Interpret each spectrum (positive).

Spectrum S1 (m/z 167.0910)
	(56.050,6)
	(57.034,86) C3H5O+
	(59.049,4) C3H7O+
	(74.024,28)
	(75.044,100) C3H7O2+
	(83.049,4) C5H7O+
	(87.044,13) C4H7O2+
	(93.055,25) C3H9O3+
	(101.060,6) C5H9O2+
	(107.049,5)
	(107.086,9)
	(109.065,4)
	(119.070,9) C5H11O3+
	(121.065,5)
	(121.101,6)
	(131.001,9)
	(131.070,16) C6H11O3+
	(140.034,8)
	(144.978,6)
	(149.012,13)
	(149.026,6)
	(149.081,31) C6H13O4+
	(149.096,7)
	(150.084,6)
	(167.092,8) C6H15O5+ (precursor)
-> Likely Diglycerol, OCC(O)COCC(O)CO (C6H14O5, [M+H]+). Class: Glycerolipids. Retention time: 0.8 min.
Possible structures for C6H14O5 [M+H]+ (probability): Diglycerol, OCC(O)COCC(O)CO, p=74%; something else, p=26%

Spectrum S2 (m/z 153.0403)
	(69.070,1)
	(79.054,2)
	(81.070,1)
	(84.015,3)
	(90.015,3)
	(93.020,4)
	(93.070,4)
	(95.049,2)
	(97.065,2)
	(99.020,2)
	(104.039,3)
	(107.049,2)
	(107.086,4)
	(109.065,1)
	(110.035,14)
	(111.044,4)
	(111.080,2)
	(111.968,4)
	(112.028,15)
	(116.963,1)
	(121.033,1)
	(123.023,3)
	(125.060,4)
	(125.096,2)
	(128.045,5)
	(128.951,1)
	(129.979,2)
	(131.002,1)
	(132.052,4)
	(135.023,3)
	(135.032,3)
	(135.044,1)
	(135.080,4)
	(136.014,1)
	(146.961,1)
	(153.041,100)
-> Best ion formula, uncertain: C5H5N4O2+. Retention time: 0.8 min.

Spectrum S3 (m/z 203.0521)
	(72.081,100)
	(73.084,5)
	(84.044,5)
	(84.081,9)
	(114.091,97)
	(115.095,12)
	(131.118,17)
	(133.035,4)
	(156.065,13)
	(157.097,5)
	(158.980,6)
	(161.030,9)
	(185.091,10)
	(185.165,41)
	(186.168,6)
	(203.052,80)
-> Best ion formula, uncertain: C6H12NaO6+. This scan alone may not settle the call. Much of the strong signal is not assigned to this ion. Retention time: 0.7 min.

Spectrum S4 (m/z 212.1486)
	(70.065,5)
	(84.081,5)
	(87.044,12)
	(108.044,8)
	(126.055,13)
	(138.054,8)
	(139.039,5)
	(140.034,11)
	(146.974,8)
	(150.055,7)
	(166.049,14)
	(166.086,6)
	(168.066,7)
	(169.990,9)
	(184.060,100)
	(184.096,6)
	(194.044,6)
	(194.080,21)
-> Low-mass fragments fit 70.065 C4H8N+. No confident formula. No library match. Retention time: 0.7 min.

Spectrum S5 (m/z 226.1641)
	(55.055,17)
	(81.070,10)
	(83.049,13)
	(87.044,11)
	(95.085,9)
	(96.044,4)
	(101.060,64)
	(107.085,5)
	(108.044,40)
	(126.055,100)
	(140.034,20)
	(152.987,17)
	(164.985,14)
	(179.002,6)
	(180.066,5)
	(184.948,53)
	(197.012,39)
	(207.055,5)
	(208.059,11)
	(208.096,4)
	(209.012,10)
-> Low-mass fragments fit 95.085 C7H11+, 81.070 C6H9+, 55.055 C4H7+. No confident formula. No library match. Retention time: 0.8 min.

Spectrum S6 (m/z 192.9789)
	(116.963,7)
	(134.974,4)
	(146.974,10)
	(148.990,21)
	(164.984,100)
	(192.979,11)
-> Reads as inorganic or metal-containing ion. Retention time: 0.8 min.

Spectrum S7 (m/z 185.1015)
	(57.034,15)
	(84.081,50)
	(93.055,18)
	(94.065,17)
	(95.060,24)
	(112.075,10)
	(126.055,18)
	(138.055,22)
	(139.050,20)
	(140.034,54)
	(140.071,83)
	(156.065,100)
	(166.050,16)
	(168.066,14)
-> Low-mass fragments fit 140.071 C7H10NO2+, 139.050 C6H7N2O2+, 138.055 C7H8NO2+, 126.055 C6H8NO2+, 95.060 C5H7N2+, 93.055 C3H9O3+, 84.081 C5H10N+, 57.034 C3H5O+. Often a marker: 84.081 (lysine or pipecolate immonium); isomers are possible. No confident formula. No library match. Retention time: 0.7 min.

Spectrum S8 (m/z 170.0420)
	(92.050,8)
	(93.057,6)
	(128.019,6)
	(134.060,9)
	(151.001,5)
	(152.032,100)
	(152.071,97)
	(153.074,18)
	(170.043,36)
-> [M+Na]+ of C5H9NO4: glutamic acid, NC(CCC(=O)O)C(=O)O. Retention time: 0.6 min.

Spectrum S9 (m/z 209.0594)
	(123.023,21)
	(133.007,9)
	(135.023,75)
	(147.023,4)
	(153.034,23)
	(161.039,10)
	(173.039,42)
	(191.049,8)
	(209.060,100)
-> Likely calcium adduct ion: CaC8H13N2O2+. This scan alone may not settle the call. Retention time: 0.7 min.

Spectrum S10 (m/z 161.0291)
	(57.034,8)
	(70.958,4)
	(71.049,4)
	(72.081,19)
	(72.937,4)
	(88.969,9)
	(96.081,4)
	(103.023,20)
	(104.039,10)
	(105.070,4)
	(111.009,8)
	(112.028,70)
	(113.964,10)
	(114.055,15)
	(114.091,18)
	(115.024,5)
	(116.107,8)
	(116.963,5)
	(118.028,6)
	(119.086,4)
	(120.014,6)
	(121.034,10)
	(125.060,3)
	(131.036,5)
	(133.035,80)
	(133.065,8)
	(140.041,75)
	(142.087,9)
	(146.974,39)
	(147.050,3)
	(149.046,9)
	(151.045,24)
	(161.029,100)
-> Likely magnesium adduct ion: MgC5H8NO2Na+. Retention time: 0.8 min.

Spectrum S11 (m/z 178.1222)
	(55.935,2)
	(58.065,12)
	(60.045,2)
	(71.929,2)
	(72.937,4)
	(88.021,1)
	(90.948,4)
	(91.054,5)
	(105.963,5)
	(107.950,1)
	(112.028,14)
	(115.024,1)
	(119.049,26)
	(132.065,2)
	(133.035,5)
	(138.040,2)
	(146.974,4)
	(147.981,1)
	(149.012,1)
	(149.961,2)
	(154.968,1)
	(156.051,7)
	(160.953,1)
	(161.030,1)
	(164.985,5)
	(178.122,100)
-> Ion C11H16NO+, likely [M+H]+ of C11H15NO; structure open. Retention time: 0.8 min.

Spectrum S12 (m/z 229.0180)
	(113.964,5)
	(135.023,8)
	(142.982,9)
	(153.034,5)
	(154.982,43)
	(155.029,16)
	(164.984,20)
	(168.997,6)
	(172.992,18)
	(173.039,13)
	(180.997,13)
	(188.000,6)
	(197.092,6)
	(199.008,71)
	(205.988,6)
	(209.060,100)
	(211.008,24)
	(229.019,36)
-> Mass differences fit H2O to 211.008, CH2O to 199.008. No confident formula. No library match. Retention time: 0.8 min.

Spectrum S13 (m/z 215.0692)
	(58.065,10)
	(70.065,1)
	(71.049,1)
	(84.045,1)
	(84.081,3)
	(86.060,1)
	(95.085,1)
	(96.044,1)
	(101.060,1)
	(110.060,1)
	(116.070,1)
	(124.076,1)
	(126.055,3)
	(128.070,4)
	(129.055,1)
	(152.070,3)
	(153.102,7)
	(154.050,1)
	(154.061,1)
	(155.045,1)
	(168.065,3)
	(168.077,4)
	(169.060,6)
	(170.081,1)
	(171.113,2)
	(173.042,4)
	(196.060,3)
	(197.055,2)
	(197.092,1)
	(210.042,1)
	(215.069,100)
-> Low-mass fragments fit 124.076 C7H10NO+, 110.060 C6H8NO+, 101.060 C5H9O2+, 96.044 C5H6NO+, 95.085 C7H11+, 86.060 C4H8NO+, 84.081 C5H10N+, 84.045 C4H6NO+, 71.049 C4H7O+, 70.065 C4H8N+, 58.065 C3H8N+. Often a marker: 84.081 (lysine or pipecolate immonium); isomers are possible. No confident formula. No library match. Retention time: 0.7 min.

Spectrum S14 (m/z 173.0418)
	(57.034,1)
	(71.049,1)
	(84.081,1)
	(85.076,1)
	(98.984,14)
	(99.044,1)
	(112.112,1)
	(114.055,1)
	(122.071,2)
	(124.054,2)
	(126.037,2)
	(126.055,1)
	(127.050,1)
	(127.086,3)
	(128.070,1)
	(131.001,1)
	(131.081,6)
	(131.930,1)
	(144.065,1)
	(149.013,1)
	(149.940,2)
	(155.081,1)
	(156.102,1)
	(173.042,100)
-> Low-mass fragments fit 127.050 C5H7N2O2+. No confident formula. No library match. Retention time: 0.7 min.

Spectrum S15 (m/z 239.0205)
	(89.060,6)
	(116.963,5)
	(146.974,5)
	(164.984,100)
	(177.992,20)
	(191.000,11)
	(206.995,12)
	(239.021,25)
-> Likely iron adduct ion: FeC6H15O6+. Retention time: 0.7 min.

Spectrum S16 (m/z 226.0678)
	(55.055,17) C4H7+
	(81.070,4) C6H9+
	(83.049,9) C5H7O+
	(87.044,7) C4H7O2+
	(95.086,5) C7H11+
	(96.044,4) C5H6NO+
	(101.060,54) C5H9O2+
	(108.044,36) C6H6NO+
	(126.055,92) C6H8NO2+
	(140.034,15) C6H6NO3+
	(164.984,6)
	(180.066,5)
	(184.947,17)
	(208.060,5)
	(208.096,9)
	(226.069,100) C8H13NNaO5+ (precursor)
-> Best ion formula, uncertain: C8H13NNaO5+. This ion alone may not settle the call. Retention time: 0.8 min.

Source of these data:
Organism: Gorilla gorilla
Acquired on: Q Exactive
Preparation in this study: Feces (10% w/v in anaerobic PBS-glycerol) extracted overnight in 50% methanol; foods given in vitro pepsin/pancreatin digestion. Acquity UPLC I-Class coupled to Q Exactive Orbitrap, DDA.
Extract: 50% methanol
Material: feces
Method: LC-MS/MS, Q Exactive, DDA
Title: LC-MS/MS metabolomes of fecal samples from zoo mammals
Tags: Feces
MassIVE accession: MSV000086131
